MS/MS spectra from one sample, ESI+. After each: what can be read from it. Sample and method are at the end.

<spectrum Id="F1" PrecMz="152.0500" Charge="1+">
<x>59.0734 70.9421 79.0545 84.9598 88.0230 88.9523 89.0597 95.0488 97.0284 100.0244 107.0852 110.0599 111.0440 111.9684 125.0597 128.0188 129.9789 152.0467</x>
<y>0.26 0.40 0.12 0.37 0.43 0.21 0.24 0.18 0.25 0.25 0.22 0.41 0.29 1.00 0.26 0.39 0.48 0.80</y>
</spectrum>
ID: No confident formula. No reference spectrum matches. RT 7.8 min.

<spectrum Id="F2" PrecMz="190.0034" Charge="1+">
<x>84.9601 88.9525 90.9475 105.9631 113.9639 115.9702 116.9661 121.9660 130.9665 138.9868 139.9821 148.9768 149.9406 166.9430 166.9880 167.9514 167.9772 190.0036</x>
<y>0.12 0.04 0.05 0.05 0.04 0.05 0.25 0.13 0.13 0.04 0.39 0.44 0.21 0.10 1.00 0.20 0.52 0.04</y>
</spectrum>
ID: Reads as inorganic or metal-containing ion. Confidence 0.80. RT 7.5 min.

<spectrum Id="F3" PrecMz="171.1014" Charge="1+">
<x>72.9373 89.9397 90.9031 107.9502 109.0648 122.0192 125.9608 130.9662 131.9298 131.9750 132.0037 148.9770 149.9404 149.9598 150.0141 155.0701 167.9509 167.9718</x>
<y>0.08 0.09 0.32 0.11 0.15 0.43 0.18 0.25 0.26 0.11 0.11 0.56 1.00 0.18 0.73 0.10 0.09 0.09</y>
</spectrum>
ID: Tentative composition C9H15O3+. This spectrum alone may not be enough to confirm it. Some main peaks are unassigned, so the spectrum may be mixed. RT 7.6 min.

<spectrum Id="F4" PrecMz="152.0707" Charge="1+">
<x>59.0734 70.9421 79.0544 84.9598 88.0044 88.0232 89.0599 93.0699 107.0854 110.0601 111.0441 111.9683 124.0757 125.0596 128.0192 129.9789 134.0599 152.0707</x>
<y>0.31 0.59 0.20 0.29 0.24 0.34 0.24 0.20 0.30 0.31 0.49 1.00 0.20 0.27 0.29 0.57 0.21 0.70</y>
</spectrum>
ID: Ion formula C8H10NO2+; adduct and structure open. RT 7.7 min.

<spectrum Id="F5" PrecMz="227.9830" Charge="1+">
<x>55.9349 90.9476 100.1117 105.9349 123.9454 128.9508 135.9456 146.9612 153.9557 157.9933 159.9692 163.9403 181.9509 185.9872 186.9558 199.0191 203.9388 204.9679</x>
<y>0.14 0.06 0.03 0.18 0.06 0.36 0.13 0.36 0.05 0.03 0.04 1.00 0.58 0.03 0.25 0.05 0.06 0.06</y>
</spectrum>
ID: Reads as inorganic or metal-containing ion. Confidence 0.80. RT 7.5 min.

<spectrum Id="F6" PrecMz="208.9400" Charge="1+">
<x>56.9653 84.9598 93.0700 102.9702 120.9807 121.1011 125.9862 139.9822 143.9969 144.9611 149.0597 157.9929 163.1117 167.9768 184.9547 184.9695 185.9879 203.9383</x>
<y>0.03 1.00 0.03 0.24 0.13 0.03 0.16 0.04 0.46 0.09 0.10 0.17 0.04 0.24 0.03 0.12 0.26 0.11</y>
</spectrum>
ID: Reads as inorganic or metal-containing ion. Confidence 0.80. RT 7.7 min.

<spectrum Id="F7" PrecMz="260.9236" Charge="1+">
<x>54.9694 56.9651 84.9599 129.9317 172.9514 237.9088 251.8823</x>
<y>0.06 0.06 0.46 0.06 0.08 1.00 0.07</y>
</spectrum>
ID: Reads as inorganic or metal-containing ion. Confidence 0.80. RT 7.6 min.

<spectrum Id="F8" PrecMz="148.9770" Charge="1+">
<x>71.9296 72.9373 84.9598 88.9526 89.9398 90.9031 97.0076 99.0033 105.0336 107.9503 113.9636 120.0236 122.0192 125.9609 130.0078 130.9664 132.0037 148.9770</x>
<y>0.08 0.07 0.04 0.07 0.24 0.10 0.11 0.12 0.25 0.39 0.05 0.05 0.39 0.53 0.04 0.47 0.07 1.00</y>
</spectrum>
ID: Reads as iron adduct ion (FeC2H7NO3+). Confidence 0.97. RT 7.7 min.

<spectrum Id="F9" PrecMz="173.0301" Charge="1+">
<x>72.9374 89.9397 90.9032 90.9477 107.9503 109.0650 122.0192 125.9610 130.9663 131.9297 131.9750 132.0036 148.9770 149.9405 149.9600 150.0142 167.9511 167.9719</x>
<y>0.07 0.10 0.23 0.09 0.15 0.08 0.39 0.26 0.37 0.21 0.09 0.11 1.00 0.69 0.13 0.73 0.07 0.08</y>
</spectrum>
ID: Reads as inorganic or metal-containing ion. Confidence 0.80. RT 7.7 min.

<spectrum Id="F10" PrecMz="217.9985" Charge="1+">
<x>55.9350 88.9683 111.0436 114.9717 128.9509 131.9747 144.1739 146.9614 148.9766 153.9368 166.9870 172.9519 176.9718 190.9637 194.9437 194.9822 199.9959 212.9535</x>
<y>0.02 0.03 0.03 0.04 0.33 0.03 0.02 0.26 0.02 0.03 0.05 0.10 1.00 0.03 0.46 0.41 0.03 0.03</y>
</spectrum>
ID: Reads as inorganic or metal-containing ion. Confidence 0.80. RT 7.5 min.

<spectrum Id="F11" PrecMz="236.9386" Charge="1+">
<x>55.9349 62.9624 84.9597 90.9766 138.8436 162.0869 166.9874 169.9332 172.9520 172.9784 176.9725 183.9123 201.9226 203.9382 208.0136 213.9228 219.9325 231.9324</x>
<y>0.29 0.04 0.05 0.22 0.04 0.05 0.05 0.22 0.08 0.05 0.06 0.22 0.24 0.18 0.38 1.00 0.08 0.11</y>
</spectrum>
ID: Reads as inorganic or metal-containing ion. Confidence 0.80. RT 7.5 min.

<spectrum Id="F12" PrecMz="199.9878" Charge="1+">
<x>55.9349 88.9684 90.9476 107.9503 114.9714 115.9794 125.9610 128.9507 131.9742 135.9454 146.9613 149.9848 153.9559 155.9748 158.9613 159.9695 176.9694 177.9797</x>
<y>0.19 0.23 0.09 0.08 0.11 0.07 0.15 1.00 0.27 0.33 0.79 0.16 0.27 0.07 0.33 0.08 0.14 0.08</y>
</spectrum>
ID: Reads as inorganic or metal-containing ion. Confidence 0.80. RT 7.6 min.

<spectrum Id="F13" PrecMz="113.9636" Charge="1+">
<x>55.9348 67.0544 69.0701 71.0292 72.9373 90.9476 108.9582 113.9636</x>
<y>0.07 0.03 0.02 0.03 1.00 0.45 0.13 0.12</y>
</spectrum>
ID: Reads as iron adduct ion (FeC2H4NO+). Confidence 0.97. RT 7.7 min.

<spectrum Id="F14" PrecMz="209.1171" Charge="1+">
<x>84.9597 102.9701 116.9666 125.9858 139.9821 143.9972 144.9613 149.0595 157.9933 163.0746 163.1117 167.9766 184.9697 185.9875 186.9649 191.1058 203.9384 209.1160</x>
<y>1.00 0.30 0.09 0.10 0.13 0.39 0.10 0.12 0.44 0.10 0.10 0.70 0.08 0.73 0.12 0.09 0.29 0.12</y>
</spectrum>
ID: Reads as calcium adduct ion (CaC6H21N2O3+). Confidence 0.59. RT 7.6 min.

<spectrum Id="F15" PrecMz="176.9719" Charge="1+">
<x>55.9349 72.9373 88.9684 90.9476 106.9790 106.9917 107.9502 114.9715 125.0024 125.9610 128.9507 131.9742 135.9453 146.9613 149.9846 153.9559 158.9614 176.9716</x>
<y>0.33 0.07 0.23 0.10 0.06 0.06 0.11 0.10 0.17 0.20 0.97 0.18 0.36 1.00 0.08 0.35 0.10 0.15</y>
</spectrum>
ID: Reads as inorganic or metal-containing ion. Confidence 0.80. RT 7.7 min.

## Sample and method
MS platform: Q Exactive
Sample metadata: run type: blank; method: C18 RP-UHPLC positive mode, Q Exactive
Data set: SEED Grants - - Urine
Accession: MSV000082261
